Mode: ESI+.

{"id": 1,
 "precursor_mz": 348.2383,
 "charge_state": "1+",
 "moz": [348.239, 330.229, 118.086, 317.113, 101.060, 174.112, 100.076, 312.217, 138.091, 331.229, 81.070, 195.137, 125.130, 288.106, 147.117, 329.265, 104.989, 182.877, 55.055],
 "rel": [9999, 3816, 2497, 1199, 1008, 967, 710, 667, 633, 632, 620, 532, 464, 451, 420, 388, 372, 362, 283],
 "label": ["C17H34NO6+ precursor", "C17H32NO5+ (H2O lost)", "C5H12NO2+", "", "C5H9O2+", "C8H16NO3+", "C5H10NO+", "C17H30NO4+ (2 H2O lost)", "C8H12NO+", "", "C6H9+", "", "", "", "C11H15+", "", "", "", "C4H7+"]}
Result: Likely formula C17H33NO6 ([M+H]+, ion C17H34NO6+). Eluted at 2.7 min.

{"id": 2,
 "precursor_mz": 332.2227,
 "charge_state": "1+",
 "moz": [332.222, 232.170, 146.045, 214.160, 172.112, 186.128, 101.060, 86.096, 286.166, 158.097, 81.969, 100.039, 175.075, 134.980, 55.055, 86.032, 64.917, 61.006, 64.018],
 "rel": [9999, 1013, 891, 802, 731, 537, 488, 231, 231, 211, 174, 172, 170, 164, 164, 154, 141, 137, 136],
 "label": ["C20H30NO3+ precursor", "C15H22NO+", "", "C15H20N+", "C12H14N+", "C13H16N+", "C5H9O2+", "C5H12N+", "", "C11H12N+", "", "C4H6NO2+", "C11H11O2+", "", "C4H7+", "", "", "", "C4H2N+"]}
Result: Tentative composition C20H30NO3+. A better scan would help confirm this. Eluted at 2.4 min.

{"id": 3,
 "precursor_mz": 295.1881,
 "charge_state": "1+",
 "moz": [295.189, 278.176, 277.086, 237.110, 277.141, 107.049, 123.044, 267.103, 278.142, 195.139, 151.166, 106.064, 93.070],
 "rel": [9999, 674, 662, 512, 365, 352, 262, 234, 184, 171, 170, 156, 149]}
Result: Low-mass fragments fit 93.070 C7H9+. No confident formula. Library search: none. Eluted at 2.8 min.

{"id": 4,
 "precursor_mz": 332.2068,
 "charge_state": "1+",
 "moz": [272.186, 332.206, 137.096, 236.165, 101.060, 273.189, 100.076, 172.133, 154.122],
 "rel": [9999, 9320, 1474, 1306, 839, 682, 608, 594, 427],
 "label": ["C14H26NO4+ (C2H4O2 lost)", "C16H30NO6+ precursor", "C9H13O+", "C14H22NO2+ (C2H8O4 lost)", "C5H9O2+", "", "C5H10NO+", "C9H18NO2+", "C9H16NO+"]}
Result: Likely formula C16H29NO6 ([M+H]+, ion C16H30NO6+). Eluted at 2.7 min.

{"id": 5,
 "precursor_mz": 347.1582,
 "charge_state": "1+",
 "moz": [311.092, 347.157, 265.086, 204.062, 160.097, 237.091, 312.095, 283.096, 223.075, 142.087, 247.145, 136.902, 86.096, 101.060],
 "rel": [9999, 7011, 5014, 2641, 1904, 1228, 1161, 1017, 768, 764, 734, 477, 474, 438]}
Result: Tentative composition C16H24N2NaO5+. This ion alone may not settle the call. Eluted at 2.8 min.

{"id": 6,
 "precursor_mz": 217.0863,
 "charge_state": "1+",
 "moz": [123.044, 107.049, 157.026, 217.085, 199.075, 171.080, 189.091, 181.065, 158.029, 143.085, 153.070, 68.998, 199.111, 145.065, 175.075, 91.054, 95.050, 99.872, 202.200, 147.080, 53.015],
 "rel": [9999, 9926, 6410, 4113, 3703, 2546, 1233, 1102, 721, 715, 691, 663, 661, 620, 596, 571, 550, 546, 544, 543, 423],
 "label": ["C7H7O2+ (C6H6O lost)", "C7H7O+", "", "C13H13O3+ precursor", "C13H11O2+ (H2O lost)", "C12H11O+ (CH2O2 lost)", "C12H13O2+ (CO lost)", "C13H9O+ (2 H2O lost)", "", "C11H11+ (C2H2O3 lost)", "C12H9+ (CH2O2 + H2O lost)", "C3HO2+", "", "C10H9O+ (C3H4O2 lost)", "C11H11O2+ (C2H2O lost)", "C7H7+", "C6H7O+", "", "", "C10H11O+ (C3H2O2 lost)", ""]}
Result: Tentative composition C13H13O3+. Eluted at 2.5 min.

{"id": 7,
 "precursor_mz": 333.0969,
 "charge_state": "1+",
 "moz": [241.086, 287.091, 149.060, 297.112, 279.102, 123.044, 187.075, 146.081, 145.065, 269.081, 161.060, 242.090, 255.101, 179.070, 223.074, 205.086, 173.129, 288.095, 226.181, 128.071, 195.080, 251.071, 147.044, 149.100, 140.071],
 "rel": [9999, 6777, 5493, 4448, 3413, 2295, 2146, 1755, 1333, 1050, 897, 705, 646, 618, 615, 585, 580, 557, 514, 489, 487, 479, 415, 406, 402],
 "label": ["C15H13O3+ (C2H4O4 lost)", "C16H15O5+ (CH2O2 lost)", "C9H9O2+", "", "", "C7H7O2+", "C12H11O2+", "", "C10H9O+", "C16H13O4+ (CH2O2 + H2O lost)", "C10H9O2+", "", "C16H15O3+ (CH2O4 lost)", "C10H11O3+", "", "C12H13O3+", "", "", "", "", "C14H11O+", "C16H11O3+ (CH6O4 lost)", "C9H7O2+", "", ""]}
Result: Likely formula C17H16O7 ([M+H]+, ion C17H17O7+). Eluted at 2.6 min.

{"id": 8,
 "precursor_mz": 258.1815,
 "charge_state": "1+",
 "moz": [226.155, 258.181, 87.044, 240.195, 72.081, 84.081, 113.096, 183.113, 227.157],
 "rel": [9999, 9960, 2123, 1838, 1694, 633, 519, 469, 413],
 "label": ["C11H20N3O2+ (CH4O lost)", "C12H24N3O3+ precursor", "C4H7O2+", "", "C4H10N+", "C5H10N+", "C7H13O+", "C9H15N2O2+ (C3H9NO lost)", ""]}
Result: Tentative composition C12H24N3O3+. A better scan would help confirm this. Eluted at 2.6 min.

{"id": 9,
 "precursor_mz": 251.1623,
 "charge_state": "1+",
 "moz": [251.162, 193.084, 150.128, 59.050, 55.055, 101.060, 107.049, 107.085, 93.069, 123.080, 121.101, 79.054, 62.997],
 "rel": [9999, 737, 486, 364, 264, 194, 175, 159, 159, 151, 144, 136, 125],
 "label": ["C13H24NaO3+ precursor", "C9H14NaO3+ (C4H10 lost)", "", "C3H7O+", "C4H7+", "C5H9O2+", "C7H7O+", "C8H11+", "C7H9+", "C8H11O+", "C9H13+", "C6H7+", ""]}
Result: Tentative composition C13H24NaO3+. A better scan would help confirm this. Eluted at 2.8 min.
Candidates for C13H24O3 [M+Na]+, with the chance of each: menthyl lactate, CC1CCC(C(C)C)C(OC(=O)C(C)O)C1: 21%; other: 79%

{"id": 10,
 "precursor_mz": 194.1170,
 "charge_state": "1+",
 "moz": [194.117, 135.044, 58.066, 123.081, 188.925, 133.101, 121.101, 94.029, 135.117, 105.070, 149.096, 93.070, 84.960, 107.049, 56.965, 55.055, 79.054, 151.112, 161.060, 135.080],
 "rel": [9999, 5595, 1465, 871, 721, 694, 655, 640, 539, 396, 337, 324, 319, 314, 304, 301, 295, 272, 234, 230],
 "label": ["C11H16NO2+ precursor", "C8H7O2+ (C3H9N lost)", "C3H8N+", "C8H11O+ (C3H5NO lost)", "", "C10H13+ (CH3NO2 lost)", "C9H13+ (C2H3NO2 lost)", "C5H4NO+", "C10H15+ (CHNO2 lost)", "C8H9+ (C3H7NO2 lost)", "C10H13O+ (CH3NO lost)", "C7H9+", "", "C7H7O+ (C4H9NO lost)", "", "C4H7+", "C6H7+", "C10H15O+ (HNCO lost)", "", "C9H11O+ (C2H5NO lost)"]}
Result: Tentative composition C11H16NO2+. Eluted at 2.6 min.
Candidates for C11H16NO2 [M]+, with the chance of each: (3-carboxyphenyl)methyl-trimethylazanium, C[N+](C)(C)Cc1cccc(C(=O)O)c1: 30%; other: 70%

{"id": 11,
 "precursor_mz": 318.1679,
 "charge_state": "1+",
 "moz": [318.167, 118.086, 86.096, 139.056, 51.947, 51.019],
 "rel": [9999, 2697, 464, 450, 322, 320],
 "label": ["C16H25NNaO4+ precursor", "C5H12NO2+", "C5H12N+", "", "", ""]}
Result: Likely formula C16H25NO4 ([M+Na]+, ion C16H25NNaO4+). Eluted at 2.6 min.

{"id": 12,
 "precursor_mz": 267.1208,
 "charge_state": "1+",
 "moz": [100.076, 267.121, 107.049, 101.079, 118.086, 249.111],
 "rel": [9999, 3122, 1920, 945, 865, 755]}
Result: Low-mass fragments fit 118.086 C5H12NO2+, 100.076 C5H10NO+. No confident formula. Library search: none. Eluted at 2.5 min.

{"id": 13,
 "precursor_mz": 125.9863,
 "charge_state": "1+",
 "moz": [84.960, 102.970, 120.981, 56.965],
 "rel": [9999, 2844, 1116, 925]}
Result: Probably not a sample metabolite as such: calcium adduct ion, CaC3H4NO2+. Eluted at 2.8 min.

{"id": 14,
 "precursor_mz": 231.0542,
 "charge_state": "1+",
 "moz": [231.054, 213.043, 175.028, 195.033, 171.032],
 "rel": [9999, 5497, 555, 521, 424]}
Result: Likely metal adduct ion. Eluted at 2.7 min.

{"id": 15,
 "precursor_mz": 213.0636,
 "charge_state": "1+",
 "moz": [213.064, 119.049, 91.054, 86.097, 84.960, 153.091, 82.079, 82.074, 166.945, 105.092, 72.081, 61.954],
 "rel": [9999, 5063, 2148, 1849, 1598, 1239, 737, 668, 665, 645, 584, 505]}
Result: Ion formula C10H10N2NaO2+; adduct and structure open. This ion alone may not settle the call. Eluted at 2.9 min.

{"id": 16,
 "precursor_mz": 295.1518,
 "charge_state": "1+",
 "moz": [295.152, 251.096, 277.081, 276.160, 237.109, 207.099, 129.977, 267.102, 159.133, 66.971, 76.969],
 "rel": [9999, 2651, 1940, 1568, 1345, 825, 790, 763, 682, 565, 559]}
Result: Tentative composition C14H24NaO5+. A better scan would help confirm this. Eluted at 2.4 min.

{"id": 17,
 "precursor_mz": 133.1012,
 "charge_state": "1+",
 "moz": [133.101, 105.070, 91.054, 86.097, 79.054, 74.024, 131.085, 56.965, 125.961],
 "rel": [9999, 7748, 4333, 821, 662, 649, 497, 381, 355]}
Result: Losses from the precursor: C2H4 to 105.070, C3H6 to 91.054. Low-mass fragments fit 131.085 C10H11+, 105.070 C8H9+, 91.054 C7H7+, 79.054 C6H7+. Often a marker: 91.054 (benzyl or tropylium); isomers are possible. No confident formula. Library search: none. Eluted at 2.7 min.

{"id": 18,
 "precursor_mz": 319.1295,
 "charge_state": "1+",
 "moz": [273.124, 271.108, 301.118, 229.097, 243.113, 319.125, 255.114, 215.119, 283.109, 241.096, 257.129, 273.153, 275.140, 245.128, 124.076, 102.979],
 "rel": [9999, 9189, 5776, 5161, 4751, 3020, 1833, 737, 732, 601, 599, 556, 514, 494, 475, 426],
 "label": ["C15H17N2O3+ (CH2O2 lost)", "C15H15N2O3+ (CH4O2 lost)", "C16H17N2O4+ (H2O lost)", "C13H13N2O2+ (C3H6O3 lost)", "C14H15N2O2+ (C2H4O3 lost)", "C16H19N2O5+ precursor", "", "", "", "", "C15H17N2O2+ (CH2O3 lost)", "", "", "C14H17N2O2+ (C2H2O3 lost)", "C7H10NO+", ""]}
Result: Likely formula C16H18N2O5 ([M+H]+, ion C16H19N2O5+). Eluted at 2.7 min.

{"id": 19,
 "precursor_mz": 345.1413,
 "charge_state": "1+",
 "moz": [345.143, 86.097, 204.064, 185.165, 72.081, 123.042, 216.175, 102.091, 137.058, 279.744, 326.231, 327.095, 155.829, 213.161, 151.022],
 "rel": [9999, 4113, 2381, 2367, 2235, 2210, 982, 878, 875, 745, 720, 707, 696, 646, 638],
 "label": ["C16H22N2NaO5+ precursor", "C5H12N+", "C9H11NNaO3+", "", "C4H10N+", "C5H8NaO2+", "", "C5H12NO+", "C6H10NaO2+", "", "", "", "", "", ""]}
Result: Tentative composition C16H22N2NaO5+. A better scan would help confirm this. Eluted at 2.9 min.

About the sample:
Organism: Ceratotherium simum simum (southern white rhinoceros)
MS platform: Q Exactive
Preparation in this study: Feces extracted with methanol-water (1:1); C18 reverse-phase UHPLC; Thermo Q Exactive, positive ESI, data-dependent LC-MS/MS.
Sample: material: feces; method: C18 reverse phase, positive ESI, Q Exactive; extract: methanol-water (1:1); latitude and longitude as deposited: 32.88 N, 117.23 W; health: healthy; sex: female; setting: zoo
Dataset: SD Zoo - Rhino fecal samples 2019
Keywords: Rhino, fecal
MassIVE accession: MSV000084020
